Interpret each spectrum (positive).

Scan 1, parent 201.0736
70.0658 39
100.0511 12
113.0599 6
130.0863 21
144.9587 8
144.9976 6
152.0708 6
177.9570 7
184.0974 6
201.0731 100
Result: Fragments with one fitting formula: 100.0511 C3H6N3O+. Elutes at 50 s.

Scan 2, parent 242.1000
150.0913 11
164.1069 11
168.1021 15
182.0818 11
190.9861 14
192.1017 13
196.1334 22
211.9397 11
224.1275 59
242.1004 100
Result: Composition C9H17NNaO5+; not identified further. This ion alone may not settle the call. Elutes at 54 s.

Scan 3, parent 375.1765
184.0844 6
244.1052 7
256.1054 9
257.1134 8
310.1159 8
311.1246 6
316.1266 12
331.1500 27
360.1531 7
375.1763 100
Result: Ion C16H27N2O8+, likely [M+H]+ of C16H26N2O8; structure open. Elutes at 53 s.
Peak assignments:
- 184.0844 C8H12N2O3+•
- 244.1052 C10H16N2O5+•
- 256.1054 C11H16N2O5+•
- 257.1134 C11H17N2O5+
- 310.1159 C14H18N2O6+•
- 311.1246 C14H19N2O6+ (C2H8O2 lost)
- 316.1266 C13H20N2O7+•
- 331.1500 C14H23N2O7+ (C2H4O lost)
- 360.1531 C15H24N2O8+•
- 375.1763 C16H27N2O8+ (precursor)

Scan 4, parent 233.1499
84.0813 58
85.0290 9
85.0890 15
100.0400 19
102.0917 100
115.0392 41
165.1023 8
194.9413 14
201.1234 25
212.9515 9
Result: Ion formula probably C10H21N2O4+. Elutes at 57 s.
Peak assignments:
- 84.0813 C5H10N+
- 85.0290 C4H5O2+
- 100.0400 C4H6NO2+
- 102.0917 C5H12NO+
- 115.0392 C5H7O3+
- 165.1023 C9H13N2O+ (CH8O3 lost)
- 201.1234 C9H17N2O3+ (CH4O lost)

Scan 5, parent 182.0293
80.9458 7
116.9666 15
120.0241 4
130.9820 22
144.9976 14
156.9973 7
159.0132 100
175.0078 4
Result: Reads as inorganic or metal-containing ion. This scan alone may not settle the call. Elutes at 44 s.

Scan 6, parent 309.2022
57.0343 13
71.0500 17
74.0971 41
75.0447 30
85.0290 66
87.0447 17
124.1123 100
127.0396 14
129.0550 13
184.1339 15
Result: Fragments with one fitting formula: 129.0550 C6H9O3+, 85.0290 C4H5O2+. Elutes at 50 s.

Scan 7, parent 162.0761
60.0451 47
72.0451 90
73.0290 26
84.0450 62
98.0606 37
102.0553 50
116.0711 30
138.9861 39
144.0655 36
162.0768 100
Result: Tentatively 2-amino-3,4,5,6-tetrahydroxyhexanal, NC(C=O)C(O)C(O)C(O)CO or a related isomer (C6H13NO5, [M+H-H2O]+). Elutes at 36 s.
Possible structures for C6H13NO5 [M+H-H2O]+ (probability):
- Glucosamine, NC1C(O)OC(CO)C(O)C1O, p=30%
- 2-amino-3,4,5,6-tetrahydroxyhexanal, NC(C=O)C(O)C(O)C(O)CO, p=16%
- 3-amino-3-deoxy-glucopyranose, NC1C(O)C(O)OC(CO)C1O, p=6%
- 4-amino-2,3,5,6-tetrahydroxyhexanal, NC(C(O)CO)C(O)C(O)C=O, p=6%
- 4-deoxy-4-amino-beta-glucose, NC1C(CO)OC(O)C(O)C1O, p=4%
- something else, p=38%
Peak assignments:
- 60.0451 C2H6NO+
- 72.0451 C3H6NO+ (C3H6O3 lost)
- 73.0290 C3H5O2+ (C3H7NO2 lost)
- 84.0450 C4H6NO+ (C2H6O3 lost)
- 98.0606 C5H8NO+ (CH2O2 + H2O lost)
- 102.0553 C4H8NO2+ (C2H4O2 lost)
- 116.0711 C5H10NO2+ (CH2O2 lost)
- 144.0655 C6H10NO3+ (H2O lost)
- 162.0768 C6H12NO4+ (precursor)

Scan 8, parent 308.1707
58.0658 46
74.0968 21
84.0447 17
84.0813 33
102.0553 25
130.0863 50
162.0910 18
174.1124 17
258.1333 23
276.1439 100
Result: Ion formula probably C13H26NO7+. Elutes at 55 s.
Peak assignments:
- 58.0658 C3H8N+
- 74.0968 C4H12N+
- 84.0447 C4H6NO+
- 84.0813 C5H10N+
- 102.0553 C4H8NO2+
- 130.0863 C6H12NO2+
- 162.0910 C10H12NO+
- 174.1124 C8H16NO3+
- 258.1333 C12H20NO5+ (CH6O2 lost)
- 276.1439 C12H22NO6+ (CH4O lost)

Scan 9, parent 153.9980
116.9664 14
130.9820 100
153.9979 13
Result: Reads as inorganic or metal-containing ion. Elutes at 45 s.

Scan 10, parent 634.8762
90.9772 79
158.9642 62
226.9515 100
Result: Reads as inorganic or metal-containing ion. Elutes at 35 s.

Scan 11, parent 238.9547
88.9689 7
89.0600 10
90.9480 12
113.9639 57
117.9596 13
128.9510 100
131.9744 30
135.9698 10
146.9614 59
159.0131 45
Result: Reads as inorganic or metal-containing ion. Elutes at 44 s.

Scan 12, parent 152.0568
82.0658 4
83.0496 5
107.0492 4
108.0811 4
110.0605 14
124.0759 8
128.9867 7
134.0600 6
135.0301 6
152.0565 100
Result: Ion formula probably C5H6N5O+. Elutes at 47 s.

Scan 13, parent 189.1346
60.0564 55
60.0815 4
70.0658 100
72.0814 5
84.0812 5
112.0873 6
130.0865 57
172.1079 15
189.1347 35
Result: [M+H]+ of C7H16N4O2; probably Arginine methyl ester, COC(=O)C(N)CCCN=C(N)N or a near isomer. Likely class: Carboxylic acids and derivatives. Elutes at 34 s.
Peak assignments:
- 60.0815 C3H10N+
- 70.0658 C4H8N+
- 72.0814 C4H10N+
- 84.0812 C5H10N+
- 112.0873 C5H10N3+ (C2H7NO2 lost)
- 130.0865 C6H12NO2+ (CH5N3 lost)
- 172.1079 C7H14N3O2+ (NH3 lost)
- 189.1347 C7H17N4O2+ (precursor)

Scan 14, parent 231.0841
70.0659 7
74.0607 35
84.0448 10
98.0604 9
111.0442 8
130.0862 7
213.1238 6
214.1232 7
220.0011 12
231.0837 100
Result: Fragments with one fitting formula: 98.0604 C5H8NO+, 84.0448 C4H6NO+, 74.0607 C3H8NO+. Elutes at 50 s.

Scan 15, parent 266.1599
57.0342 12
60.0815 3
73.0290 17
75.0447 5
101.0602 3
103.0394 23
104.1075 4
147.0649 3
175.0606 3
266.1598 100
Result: Ion formula probably C11H24NO6+. This spectrum alone may not be enough to confirm it. Elutes at 40 s.
Possible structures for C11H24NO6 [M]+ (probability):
- C[N+](C)(C)CCOC1OC(CO)C(O)C(O)C1O, p=30%
- C[N+](C)(C)CCOCC1OC(O)C(O)C(O)C1O, p=3%
- something else, p=67%
Peak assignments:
- 57.0342 C3H5O+
- 60.0815 C3H10N+
- 73.0290 C3H5O2+
- 75.0447 C3H7O2+
- 101.0602 C5H9O2+
- 103.0394 C4H7O3+
- 104.1075 C5H14NO+
- 147.0649 C6H11O4+
- 266.1598 C11H24NO6+ (precursor)

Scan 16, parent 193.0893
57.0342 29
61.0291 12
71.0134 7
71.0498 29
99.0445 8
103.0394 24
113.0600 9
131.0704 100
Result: Ion C8H17O3S+, likely [M]+ of C8H17O3S; structure open. Elutes at 38 s.
Possible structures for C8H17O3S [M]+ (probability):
- COC(=O)CC(O)CC[S+](C)C (in silico), p=19%
- something else, p=81%
Peak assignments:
- 57.0342 C3H5O+
- 61.0291 C2H5O2+
- 71.0134 C3H3O2+
- 71.0498 C4H7O+
- 99.0445 C5H7O2+ (C3H10OS lost)
- 103.0394 C4H7O3+ (C4H10S lost)
- 113.0600 C6H9O2+ (C2H8OS lost)
- 131.0704 C6H11O3+ (C2H6S lost)

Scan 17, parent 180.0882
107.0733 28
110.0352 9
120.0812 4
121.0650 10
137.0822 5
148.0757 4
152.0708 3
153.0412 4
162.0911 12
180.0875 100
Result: Ion C7H10N5O+, likely [M+H]+ of C7H9N5O; structure open. Elutes at 55 s.

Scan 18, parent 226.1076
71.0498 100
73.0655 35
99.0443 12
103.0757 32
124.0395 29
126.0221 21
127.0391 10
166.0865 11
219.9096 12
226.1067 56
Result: Ion C11H16NO4+, likely [M+H]+ of C11H15NO4; structure open. Likely class: Pyridines and derivatives. Elutes at 56 s.
Peak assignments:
- 71.0498 C4H7O+
- 73.0655 C4H9O+
- 99.0443 C5H7O2+
- 103.0757 C5H11O2+
- 124.0395 C6H6NO2+
- 127.0391 C6H7O3+ (C5H9NO lost)
- 166.0865 C9H12NO2+ (C2H4O2 lost)
- 226.1067 C11H16NO4+ (precursor)

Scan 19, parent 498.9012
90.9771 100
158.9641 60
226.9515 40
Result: Reads as salt cluster ion (C7H3O10F6Na6+). Elutes at 34 s.

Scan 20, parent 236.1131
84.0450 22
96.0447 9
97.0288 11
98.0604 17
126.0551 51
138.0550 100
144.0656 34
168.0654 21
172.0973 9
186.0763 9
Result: [M+H]+ of C9H17NO6; probably Methyl 2-acetamido-2-deoxy-glucopyranoside, COC1OC(CO)C(O)C(O)C1NC(C)=O or a near isomer. Likely class: Organooxygen compounds. Elutes at 49 s.
Peak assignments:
- 84.0450 C4H6NO+
- 96.0447 C5H6NO+
- 97.0288 C5H5O2+
- 98.0604 C5H8NO+
- 126.0551 C6H8NO2+
- 138.0550 C7H8NO2+ (C2H10O4 lost)
- 144.0656 C6H10NO3+ (C3H8O3 lost)
- 168.0654 C8H10NO3+ (CH8O3 lost)
- 172.0973 C8H14NO3+ (CH2O2 + H2O lost)
- 186.0763 C8H12NO4+ (CH6O2 lost)

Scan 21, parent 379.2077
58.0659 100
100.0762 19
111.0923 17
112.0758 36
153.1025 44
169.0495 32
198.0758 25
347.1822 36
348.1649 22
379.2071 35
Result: Ion formula probably C16H31N2O8+. Elutes at 51 s.
Possible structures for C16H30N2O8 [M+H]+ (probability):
- O=C(O)CN1CCOCCOCCN(CC(=O)O)CCOCCOCC1, p=45%
- something else, p=55%
Peak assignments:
- 58.0659 C3H8N+
- 100.0762 C5H10NO+
- 111.0923 C6H11N2+
- 112.0758 C6H10NO+
- 153.1025 C8H13N2O+
- 169.0495 C8H9O4+
- 198.0758 C9H12NO4+
- 347.1822 C15H27N2O7+ (CH4O lost)
- 379.2071 C16H31N2O8+ (precursor)

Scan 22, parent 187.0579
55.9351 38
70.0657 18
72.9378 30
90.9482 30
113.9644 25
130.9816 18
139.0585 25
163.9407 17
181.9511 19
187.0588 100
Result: No annotation. Elutes at 50 s.

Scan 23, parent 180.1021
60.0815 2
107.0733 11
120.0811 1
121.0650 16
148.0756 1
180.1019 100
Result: Ion C10H14NO2+, likely [M+H]+ of C10H13NO2; structure open. Elutes at 50 s.
Peak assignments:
- 60.0815 C3H10N+
- 107.0733 C7H9N+•
- 120.0811 C8H10N+ (C2H4O2 lost)
- 121.0650 C8H9O+ (C2H5NO lost)
- 148.0756 C9H10NO+ (CH4O lost)
- 180.1019 C10H14NO2+ (precursor)

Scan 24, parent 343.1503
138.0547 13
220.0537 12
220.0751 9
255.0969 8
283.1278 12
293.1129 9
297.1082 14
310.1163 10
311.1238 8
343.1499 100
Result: Ion C15H23N2O7+, likely [M+H]+ of C15H22N2O7; structure open. Likely class: Carboxylic acids and derivatives. This scan alone may not settle the call. Elutes at 52 s.
Peak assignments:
- 138.0547 C7H8NO2+
- 293.1129 C14H17N2O5+ (CH6O2 lost)
- 297.1082 C13H17N2O6+ (C2H6O lost)
- 310.1163 C14H18N2O6+•
- 311.1238 C14H19N2O6+ (CH4O lost)
- 343.1499 C15H23N2O7+ (precursor)

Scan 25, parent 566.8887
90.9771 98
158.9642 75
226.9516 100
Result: Reads as inorganic or metal-containing ion. Elutes at 35 s.

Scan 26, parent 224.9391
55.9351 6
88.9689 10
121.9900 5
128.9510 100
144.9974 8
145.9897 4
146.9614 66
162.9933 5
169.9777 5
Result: Reads as inorganic or metal-containing ion. Elutes at 45 s.

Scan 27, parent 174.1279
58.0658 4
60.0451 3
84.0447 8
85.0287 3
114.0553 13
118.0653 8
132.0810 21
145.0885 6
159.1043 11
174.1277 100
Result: Tentatively 2,2,4-Trimethyl-1,2-dihydroquinoline, CC1=CC(C)(C)Nc2ccccc21 or a related isomer (C12H15N, [M+H]+). Likely class: Quinolines and derivatives. Elutes at 46 s.
Possible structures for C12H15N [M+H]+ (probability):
- 2,2,4-Trimethyl-1,2-dihydroquinoline, CC1=CC(C)(C)Nc2ccccc21, p=44%
- CC1Cc2cccc3c2N1C(C)C3, p=4%
- something else, p=52%
Peak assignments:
- 58.0658 C3H8N+
- 118.0653 C8H8N+ (C4H8 lost)
- 132.0810 C9H10N+ (C3H6 lost)
- 145.0885 C10H11N+•
- 159.1043 C11H13N+•
- 174.1277 C12H16N+ (precursor)

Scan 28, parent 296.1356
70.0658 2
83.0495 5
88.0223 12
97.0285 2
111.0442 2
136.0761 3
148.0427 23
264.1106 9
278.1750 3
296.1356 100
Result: Mass differences fit CH4O to 264.1106. Fragments with one fitting formula: 136.0761 C8H10NO+, 111.0442 C6H7O2+, 97.0285 C5H5O2+, 83.0495 C5H7O+. Elutes at 55 s.

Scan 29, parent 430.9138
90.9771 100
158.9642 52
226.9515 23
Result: Reads as salt cluster ion (C6H6O12Na7+). Elutes at 34 s.

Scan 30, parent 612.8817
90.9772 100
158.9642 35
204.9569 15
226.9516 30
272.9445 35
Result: Reads as inorganic or metal-containing ion. Elutes at 34 s.

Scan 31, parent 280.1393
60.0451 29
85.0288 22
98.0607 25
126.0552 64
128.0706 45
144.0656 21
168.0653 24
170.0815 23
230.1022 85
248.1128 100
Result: Ion C11H22NO7+, likely [M+H]+ of C11H21NO7; structure open. Elutes at 52 s.
Peak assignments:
- 60.0451 C2H6NO+
- 85.0288 C4H5O2+
- 98.0607 C5H8NO+
- 126.0552 C6H8NO2+
- 128.0706 C6H10NO2+
- 144.0656 C6H10NO3+
- 168.0653 C8H10NO3+
- 170.0815 C8H12NO3+
- 230.1022 C10H16NO5+ (CH6O2 lost)
- 248.1128 C10H18NO6+ (CH4O lost)

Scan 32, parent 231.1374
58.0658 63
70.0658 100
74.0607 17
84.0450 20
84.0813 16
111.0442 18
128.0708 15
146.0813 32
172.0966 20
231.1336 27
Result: Fragments with one fitting formula: 111.0442 C6H7O2+, 84.0813 C5H10N+. Elutes at 47 s.

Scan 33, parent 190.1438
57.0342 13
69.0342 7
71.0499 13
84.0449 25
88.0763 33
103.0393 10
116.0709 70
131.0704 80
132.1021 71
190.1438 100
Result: Ion C9H20NO3+, likely [M+H]+ of C9H19NO3; structure open. Elutes at 40 s.
Peak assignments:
- 57.0342 C3H5O+
- 69.0342 C4H5O+
- 71.0499 C4H7O+
- 84.0449 C4H6NO+
- 88.0763 C4H10NO+
- 103.0393 C4H7O3+ (C5H13N lost)
- 116.0709 C5H10NO2+ (C4H10O lost)
- 131.0704 C6H11O3+ (C3H9N lost)
- 132.1021 C6H14NO2+ (C3H6O lost)
- 190.1438 C9H20NO3+ (precursor)

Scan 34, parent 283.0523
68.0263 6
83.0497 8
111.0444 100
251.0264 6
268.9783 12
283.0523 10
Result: Tentative formulas, best first: C17H12ClO2+ 0.64. Under C17H12ClO2+: assigned ions: 251.0264 C16H8ClO+, 111.0444 C6H7O2+, 83.0497 C5H7O+. Elutes at 50 s.

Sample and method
Source given for the study: environmental samples
Instrument: Q Exactive HF
Preparation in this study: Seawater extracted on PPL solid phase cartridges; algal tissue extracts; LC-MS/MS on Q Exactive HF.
Material: seawater dissolved organic matter
Water position: Benthos
Setting: kelp forest site 1
Extract: PPL solid phase extraction
Study: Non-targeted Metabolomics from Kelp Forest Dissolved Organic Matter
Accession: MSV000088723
